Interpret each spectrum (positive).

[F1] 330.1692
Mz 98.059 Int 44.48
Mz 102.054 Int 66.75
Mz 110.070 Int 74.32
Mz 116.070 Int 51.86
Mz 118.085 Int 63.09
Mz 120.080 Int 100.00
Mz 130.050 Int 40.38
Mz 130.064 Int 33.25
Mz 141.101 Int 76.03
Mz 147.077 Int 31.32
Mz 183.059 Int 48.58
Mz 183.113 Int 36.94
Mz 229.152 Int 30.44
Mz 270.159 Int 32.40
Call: Low-mass fragments fit 118.085 C5H12NO2+, 116.070 C5H10NO2+, 102.054 C4H8NO2+. No formula scored well. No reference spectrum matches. Eluted at 5.3 min.

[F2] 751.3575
Mz 136.075 Int 21.52 "C8H10NO+"
Mz 166.086 Int 22.50 "C9H12NO2+"
Mz 169.133 Int 18.27 "C9H17N2O+"
Mz 197.128 Int 23.38 "C10H17N2O2+"
Mz 209.092 Int 11.24 "C10H13N2O3+"
Mz 233.128 Int 26.05 "C13H17N2O2+"
Mz 261.123 Int 42.90
Mz 263.139 Int 69.87
Mz 326.171 Int 40.16
Mz 360.192 Int 19.53
Mz 392.181 Int 10.33
Mz 489.234 Int 68.99
Mz 490.237 Int 16.96
Mz 751.363 Int 100.00 "C38H51N6O10+ precursor"
Call: [M+H]+ of C38H50N6O10; probably CC(C)C(NC(=O)C1CCCN1C(=O)C(N)Cc1ccc(O)cc1)C(=O)NC(CCC(=O)O)C(=O)N1CCCC1C(=O)NC(Cc1ccccc1)C(=O)O or a near isomer. Eluted at 5.4 min.
Structure candidates for C38H50N6O10 [M+H]+, most likely first: CC(C)C(NC(=O)C1CCCN1C(=O)C(N)Cc1ccc(O)cc1)C(=O)NC(CCC(=O)O)C(=O)N1CCCC1C(=O)NC(Cc1ccccc1)C(=O)O (78%) | other (22%)

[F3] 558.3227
Mz 126.054 Int 6.32 "C6H8NO2+"
Mz 171.149 Int 5.53 "C9H19N2O+"
Mz 195.113 Int 3.90
Mz 199.144 Int 3.87
Mz 200.139 Int 3.23
Mz 229.154 Int 23.72 "C11H21N2O3+"
Mz 230.157 Int 7.39
Mz 263.139 Int 49.90
Mz 264.142 Int 6.58
Mz 326.207 Int 36.57
Mz 327.210 Int 21.70
Mz 328.212 Int 4.27
Mz 360.192 Int 100.00 "C19H26N3O4+"
Mz 361.195 Int 18.18
Call: [M+H]+ of C29H43N5O6; a weak lead is CC(C)C(N)C(=O)NC(C(=O)N1CCCC1C(=O)N1CCCC1C(=O)NC(Cc1ccccc1)C(=O)O)C(C)C or something close to it. Eluted at 5.4 min.
Structure candidates for C29H43N5O6 [M+H]+, most likely first: CC(C)C(N)C(=O)NC(C(=O)N1CCCC1C(=O)N1CCCC1C(=O)NC(Cc1ccccc1)C(=O)O)C(C)C (66%) | other (34%)

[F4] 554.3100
Mz 126.054 Int 4.23 "C6H8NO2+"
Mz 155.117 Int 2.11
Mz 195.113 Int 3.16
Mz 200.139 Int 12.63 "C9H18N3O2+"
Mz 228.134 Int 4.95 "C10H18N3O3+"
Mz 229.154 Int 43.43 "C11H21N2O3+"
Mz 230.158 Int 5.41
Mz 263.139 Int 13.54
Mz 325.187 Int 2.38
Mz 326.207 Int 100.00
Mz 327.210 Int 16.61
Mz 328.212 Int 2.02
Mz 360.192 Int 28.12
Mz 361.195 Int 2.91
Call: Best ion formula, uncertain: C26H44N5O8+. Eluted at 5.4 min.

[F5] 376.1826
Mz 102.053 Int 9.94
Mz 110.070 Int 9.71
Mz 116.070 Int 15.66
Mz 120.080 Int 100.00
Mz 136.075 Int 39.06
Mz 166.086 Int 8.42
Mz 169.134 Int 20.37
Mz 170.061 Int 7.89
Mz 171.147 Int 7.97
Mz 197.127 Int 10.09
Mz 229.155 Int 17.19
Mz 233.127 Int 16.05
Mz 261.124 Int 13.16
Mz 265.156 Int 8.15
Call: Low-mass fragments fit 116.070 C5H10NO2+, 102.053 C4H8NO2+. Tentative formulas, best first: C19H26N3O5+, score 0.14. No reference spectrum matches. Eluted at 5.4 min.

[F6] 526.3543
Mz 116.070 Int 11.93 "C5H10NO2+"
Mz 120.080 Int 11.55
Mz 171.149 Int 24.38 "C9H19N2O+"
Mz 173.128 Int 7.48 "C8H17N2O2+"
Mz 183.149 Int 15.08 "C10H19N2O+"
Mz 199.144 Int 34.20 "C10H19N2O2+"
Mz 211.144 Int 11.39 "C11H19N2O2+"
Mz 215.139 Int 100.00 "C10H19N2O3+"
Mz 216.142 Int 10.24
Mz 229.155 Int 21.09
Mz 261.123 Int 4.72
Mz 312.228 Int 7.92 "C16H30N3O3+"
Mz 326.205 Int 5.76
Mz 328.223 Int 13.31 "C16H30N3O4+"
Call: Likely formula C26H47N5O6 ([M+H]+, ion C26H48N5O6+). Eluted at 5.4 min.

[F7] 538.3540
Mz 110.070 Int 26.51 "C5H8N3+"
Mz 116.070 Int 68.95 "C5H10NO2+"
Mz 134.070 Int 17.02 "C7H8N3+"
Mz 183.149 Int 72.12 "C10H19N2O+"
Mz 200.139 Int 48.61 "C9H18N3O2+"
Mz 211.145 Int 90.82
Mz 215.139 Int 100.00 "C10H19N2O3+"
Mz 229.154 Int 50.39 "C11H21N2O3+"
Mz 230.113 Int 17.16 "C9H16N3O4+"
Mz 308.196 Int 15.93 "C16H26N3O3+"
Mz 326.207 Int 54.00 "C16H28N3O4+"
Mz 421.281 Int 14.89 "C22H37N4O4+"
Mz 425.275 Int 31.59
Mz 538.359 Int 15.93 "C27H48N5O6+ precursor"
Call: Best ion formula, uncertain: C27H48N5O6+. A better scan would help confirm this. Eluted at 5.4 min.

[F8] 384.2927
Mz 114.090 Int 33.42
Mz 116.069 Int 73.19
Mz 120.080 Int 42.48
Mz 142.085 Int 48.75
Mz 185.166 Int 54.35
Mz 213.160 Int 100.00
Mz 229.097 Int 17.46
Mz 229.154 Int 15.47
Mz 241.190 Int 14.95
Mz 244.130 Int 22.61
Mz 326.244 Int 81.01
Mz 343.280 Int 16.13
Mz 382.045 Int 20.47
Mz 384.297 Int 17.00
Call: Low-mass fragments fit 116.069 C5H10NO2+. No formula scored well. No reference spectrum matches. Eluted at 5.5 min.

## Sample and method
Species: Photorhabdus or Xenorhabdus
MS platform: impact
Preparation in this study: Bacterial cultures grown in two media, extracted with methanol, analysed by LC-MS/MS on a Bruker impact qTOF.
Run details: method: Bruker impact qTOF LC-MS/MS; material: bacterial culture extract; extract: methanol
Dataset: PhotoXeno Thai screen
Accession: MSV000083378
